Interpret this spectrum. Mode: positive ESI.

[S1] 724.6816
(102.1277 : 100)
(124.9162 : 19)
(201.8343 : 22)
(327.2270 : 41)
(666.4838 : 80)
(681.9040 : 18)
Best ion formula, uncertain: C45H90NO5+. Much of the strong signal is not assigned to this ion. It comes off at 543 s. CE 23.

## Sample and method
Species: Homo sapiens
Mass spectrometer: Thermo Orbitrap Exploris 240
Preparation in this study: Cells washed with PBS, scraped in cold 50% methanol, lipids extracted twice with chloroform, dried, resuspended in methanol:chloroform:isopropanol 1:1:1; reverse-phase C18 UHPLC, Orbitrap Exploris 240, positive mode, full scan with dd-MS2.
Time: 24 hours post infection
Treatment: HCMV infection (TB40/E-GFP)
Strain: HFF-hTERT fibroblasts
Material: cultured fibroblast cells
Data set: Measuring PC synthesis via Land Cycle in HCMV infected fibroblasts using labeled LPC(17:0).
